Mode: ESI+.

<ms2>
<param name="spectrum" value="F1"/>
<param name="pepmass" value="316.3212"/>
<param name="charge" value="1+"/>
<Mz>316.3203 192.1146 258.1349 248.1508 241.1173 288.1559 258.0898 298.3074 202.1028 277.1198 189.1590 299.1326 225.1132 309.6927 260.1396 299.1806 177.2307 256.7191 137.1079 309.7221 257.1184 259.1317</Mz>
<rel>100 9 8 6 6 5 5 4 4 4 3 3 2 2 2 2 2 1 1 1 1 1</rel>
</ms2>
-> Tentative composition C19H42NO2+. This scan alone may not settle the call. tR 1.3 min.

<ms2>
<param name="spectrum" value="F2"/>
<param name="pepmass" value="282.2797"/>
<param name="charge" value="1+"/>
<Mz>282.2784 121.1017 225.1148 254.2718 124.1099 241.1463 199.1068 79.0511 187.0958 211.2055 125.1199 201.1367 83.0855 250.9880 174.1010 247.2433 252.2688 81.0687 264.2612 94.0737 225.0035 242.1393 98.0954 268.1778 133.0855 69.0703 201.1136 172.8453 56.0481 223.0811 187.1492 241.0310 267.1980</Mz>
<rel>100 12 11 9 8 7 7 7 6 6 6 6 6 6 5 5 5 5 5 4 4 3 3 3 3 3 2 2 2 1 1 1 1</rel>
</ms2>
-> Tentative composition C18H36NO+. tR 1.3 min.

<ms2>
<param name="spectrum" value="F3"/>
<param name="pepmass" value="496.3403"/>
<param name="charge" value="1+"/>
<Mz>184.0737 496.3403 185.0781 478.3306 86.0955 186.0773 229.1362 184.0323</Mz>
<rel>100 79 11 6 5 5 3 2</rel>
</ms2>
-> Ion formula C24H51NO7P+; adduct and structure open. This scan alone may not settle the call. tR 1.3 min.
Annotated peaks: 496.3403 = C24H51NO7P+ precursor | 478.3306 = C24H49NO6P+ loss of H2O | 184.0737 = C5H15NO4P+ | 86.0955 = C5H12N+

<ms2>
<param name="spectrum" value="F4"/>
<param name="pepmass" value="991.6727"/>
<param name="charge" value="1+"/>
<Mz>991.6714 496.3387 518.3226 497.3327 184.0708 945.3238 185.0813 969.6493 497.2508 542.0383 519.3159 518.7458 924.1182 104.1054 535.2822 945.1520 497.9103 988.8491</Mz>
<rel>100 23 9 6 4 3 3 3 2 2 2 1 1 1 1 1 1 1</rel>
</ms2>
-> Ion formula C48H101N2O14P2+; adduct and structure open. This scan alone may not settle the call. tR 1.5 min.
Annotated peaks: 991.6714 = C48H101N2O14P2+ precursor | 518.3226 = C26H49NO7P+ | 496.3387 = C24H51NO7P+ | 185.0813 = C9H13O4+

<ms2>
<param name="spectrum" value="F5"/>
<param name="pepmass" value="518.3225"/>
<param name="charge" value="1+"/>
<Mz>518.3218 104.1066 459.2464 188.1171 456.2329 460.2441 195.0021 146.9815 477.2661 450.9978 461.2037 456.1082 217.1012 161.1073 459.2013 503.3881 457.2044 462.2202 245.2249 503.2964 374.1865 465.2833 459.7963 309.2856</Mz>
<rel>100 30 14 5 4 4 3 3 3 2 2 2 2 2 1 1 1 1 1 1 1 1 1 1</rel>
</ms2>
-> Probably LPC 16:0, C24H50NO7P, as [M+Na]+. tR 1.5 min.
Annotated peaks: 518.3218 = C24H50NNaO7P+ precursor | 460.2441 = C20H40NNaO7P+ loss of C4H10 | 459.2464 = C21H41NaO7P+ loss of C3H9N | 195.0021 = C3H9NaO6P+ | 146.9815 = C2H5NaO4P+ | 104.1066 = C5H14NO+

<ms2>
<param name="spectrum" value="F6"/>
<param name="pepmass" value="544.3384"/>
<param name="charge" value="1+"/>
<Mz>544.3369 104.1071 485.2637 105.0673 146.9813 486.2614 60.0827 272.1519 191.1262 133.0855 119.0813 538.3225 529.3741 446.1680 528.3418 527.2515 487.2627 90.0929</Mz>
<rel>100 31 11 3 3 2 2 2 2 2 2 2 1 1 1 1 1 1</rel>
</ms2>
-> Ion C26H52NNaO7P+, likely [M+Na]+ of C26H52NO7P; structure open. tR 1.6 min.
Annotated peaks: 544.3369 = C26H52NNaO7P+ precursor | 485.2637 = C23H43NaO7P+ loss of C3H9N | 146.9813 = C2H5NaO4P+ | 104.1071 = C5H14NO+

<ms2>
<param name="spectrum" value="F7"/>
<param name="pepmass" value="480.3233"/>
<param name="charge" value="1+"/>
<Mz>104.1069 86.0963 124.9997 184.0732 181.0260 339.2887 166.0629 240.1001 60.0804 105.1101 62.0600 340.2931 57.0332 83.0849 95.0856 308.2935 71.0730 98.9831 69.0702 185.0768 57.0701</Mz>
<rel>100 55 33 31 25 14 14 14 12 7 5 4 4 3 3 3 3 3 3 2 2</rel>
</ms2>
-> Fragments with one fitting formula: 104.1069 C5H14NO+, 86.0963 C5H12N+, 62.0600 C2H8NO+, 60.0804 C3H10N+. Commonly read as 104.1069 (choline), though other structures fit. tR 1.7 min.

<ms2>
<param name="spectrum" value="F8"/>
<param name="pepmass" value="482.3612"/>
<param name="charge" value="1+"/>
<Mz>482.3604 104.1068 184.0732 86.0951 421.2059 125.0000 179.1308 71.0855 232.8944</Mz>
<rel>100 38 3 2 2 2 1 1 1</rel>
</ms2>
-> Probably LPC O-16:0, C24H52NO6P, as [M+H]+. tR 1.7 min.
Annotated peaks: 482.3604 = C24H53NO6P+ precursor | 184.0732 = C5H15NO4P+ | 104.1068 = C5H14NO+

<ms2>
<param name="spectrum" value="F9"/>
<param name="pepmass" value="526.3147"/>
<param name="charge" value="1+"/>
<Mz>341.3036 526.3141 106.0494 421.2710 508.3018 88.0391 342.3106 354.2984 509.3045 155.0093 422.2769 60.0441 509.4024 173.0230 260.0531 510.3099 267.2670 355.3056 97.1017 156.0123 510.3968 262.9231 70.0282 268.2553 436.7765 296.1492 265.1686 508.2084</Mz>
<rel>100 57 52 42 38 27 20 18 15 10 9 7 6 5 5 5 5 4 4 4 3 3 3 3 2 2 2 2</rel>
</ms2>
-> Probably LPS 18:0, C24H48NO9P, as [M+H]+. tR 1.8 min.
Annotated peaks: 526.3141 = C24H49NO9P+ precursor | 508.3018 = C24H47NO8P+ loss of H2O | 421.2710 = C21H42O6P+ | 341.3036 = C21H41O3+ | 267.2670 = C18H35O+ | 260.0531 = C6H15NO8P+ | 155.0093 = C3H8O5P+ | 106.0494 = C3H8NO3+ | 88.0391 = C3H6NO2+ | 60.0441 = C2H6NO+

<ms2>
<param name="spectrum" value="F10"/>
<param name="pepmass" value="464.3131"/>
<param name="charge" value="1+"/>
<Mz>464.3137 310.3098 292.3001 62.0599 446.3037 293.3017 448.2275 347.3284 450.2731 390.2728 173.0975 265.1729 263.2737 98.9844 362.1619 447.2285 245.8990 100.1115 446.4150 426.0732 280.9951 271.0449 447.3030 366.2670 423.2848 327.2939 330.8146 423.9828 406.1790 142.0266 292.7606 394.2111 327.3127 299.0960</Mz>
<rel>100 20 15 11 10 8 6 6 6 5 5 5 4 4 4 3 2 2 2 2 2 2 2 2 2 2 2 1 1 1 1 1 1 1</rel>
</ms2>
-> Tentatively the lipid LPE O-18:2 (C23H46NO6P, [M+H]+). tR 1.9 min.
Annotated peaks: 464.3137 = C23H47NO6P+ precursor | 446.3037 = C23H45NO5P+ loss of H2O | 310.3098 = C20H40NO+ | 292.3001 = C20H38N+ | 263.2737 = C19H35+ | 142.0266 = C2H9NO4P+ | 100.1115 = C6H14N+ | 98.9844 = H4O4P+ | 62.0599 = C2H8NO+

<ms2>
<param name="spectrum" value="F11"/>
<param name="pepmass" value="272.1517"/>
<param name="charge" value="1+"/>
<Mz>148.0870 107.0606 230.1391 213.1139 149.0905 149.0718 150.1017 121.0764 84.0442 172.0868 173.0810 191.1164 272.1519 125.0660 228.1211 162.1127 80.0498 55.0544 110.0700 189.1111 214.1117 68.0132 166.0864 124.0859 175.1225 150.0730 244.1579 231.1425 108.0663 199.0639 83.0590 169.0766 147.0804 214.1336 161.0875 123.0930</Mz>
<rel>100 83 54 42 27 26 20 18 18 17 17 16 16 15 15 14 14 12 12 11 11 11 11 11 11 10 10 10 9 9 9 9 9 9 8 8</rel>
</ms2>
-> Fragments with one fitting formula: 172.0868 C10H10N3+, 148.0870 C8H10N3+, 121.0764 C7H9N2+, 107.0606 C6H7N2+, 84.0442 C4H6NO+, 80.0498 C5H6N+, 68.0132 C3H2NO+, 55.0544 C4H7+. Commonly read as 84.0442 (glutamate or glutamine fragment), though other structures fit. tR 1.9 min.

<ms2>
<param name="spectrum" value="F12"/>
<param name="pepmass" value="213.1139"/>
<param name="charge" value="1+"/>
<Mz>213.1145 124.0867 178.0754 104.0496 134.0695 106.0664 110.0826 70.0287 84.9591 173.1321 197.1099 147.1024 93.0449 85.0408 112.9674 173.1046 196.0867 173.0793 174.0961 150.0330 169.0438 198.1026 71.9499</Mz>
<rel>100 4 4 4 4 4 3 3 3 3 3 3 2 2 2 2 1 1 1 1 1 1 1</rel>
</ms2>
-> Tentative composition C12H13N4+. tR 2.0 min.

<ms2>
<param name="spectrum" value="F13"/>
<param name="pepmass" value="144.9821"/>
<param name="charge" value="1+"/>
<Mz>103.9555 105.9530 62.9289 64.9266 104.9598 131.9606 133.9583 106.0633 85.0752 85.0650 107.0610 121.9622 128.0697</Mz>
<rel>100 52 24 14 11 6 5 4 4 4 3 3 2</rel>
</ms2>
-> Likely inorganic or metal-containing ion. tR 2.0 min.

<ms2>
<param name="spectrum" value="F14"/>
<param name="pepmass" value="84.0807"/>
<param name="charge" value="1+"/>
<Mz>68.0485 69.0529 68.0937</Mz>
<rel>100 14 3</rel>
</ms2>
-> Ion formula C5H10N+; adduct and structure open. This scan alone may not settle the call. tR 2.0 min.
Chance of each structure for C5H9N [M+H]+: N,N-dimethylprop-2-yn-1-amine, C#CCN(C)C, p=16% | something else, p=84%
Annotated peaks: 68.0485 = C4H6N+ loss of CH4

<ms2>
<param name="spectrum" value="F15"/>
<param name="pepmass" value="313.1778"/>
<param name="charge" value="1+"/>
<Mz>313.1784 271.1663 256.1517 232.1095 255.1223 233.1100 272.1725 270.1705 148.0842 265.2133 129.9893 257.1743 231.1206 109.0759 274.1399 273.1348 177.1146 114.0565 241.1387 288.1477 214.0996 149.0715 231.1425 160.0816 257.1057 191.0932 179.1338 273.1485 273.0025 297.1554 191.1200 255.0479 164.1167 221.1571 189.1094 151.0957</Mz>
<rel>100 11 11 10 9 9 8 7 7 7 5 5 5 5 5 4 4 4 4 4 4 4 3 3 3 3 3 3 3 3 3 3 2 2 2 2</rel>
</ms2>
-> Losses from the precursor: C2H2O to 271.1663, HNCO to 270.1705. Fragments with one fitting formula: 109.0759 C6H9N2+. tR 2.1 min.

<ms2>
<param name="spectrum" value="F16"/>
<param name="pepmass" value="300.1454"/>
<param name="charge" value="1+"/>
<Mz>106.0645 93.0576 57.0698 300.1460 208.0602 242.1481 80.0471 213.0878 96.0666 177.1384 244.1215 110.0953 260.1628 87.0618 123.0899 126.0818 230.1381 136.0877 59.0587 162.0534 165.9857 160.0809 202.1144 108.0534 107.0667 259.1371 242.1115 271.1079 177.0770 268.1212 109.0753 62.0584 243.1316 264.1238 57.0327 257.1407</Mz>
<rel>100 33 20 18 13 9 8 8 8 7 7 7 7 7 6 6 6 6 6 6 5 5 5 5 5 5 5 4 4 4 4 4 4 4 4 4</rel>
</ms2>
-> Fragments with one fitting formula: 106.0645 C7H8N+, 57.0698 C4H9+. Tentative formulas, best first: C14H22NO6+ (38% of fragment height). tR 2.1 min.

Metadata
Species: Mus musculus
Study design: Metabolite profiles of mouse gastric antrum and corpus tissue are compared with their isolated glands. The design supports comparing antrum with corpus, and each tissue with its isolated glands.
Material: gastric antrum isolated glands
Method: lipidomics CSH positive MS/MS
Data set: Metabolomics Workbench ST000354 - GNPS - Metabolite comparison of mouse gastric tissue and glands
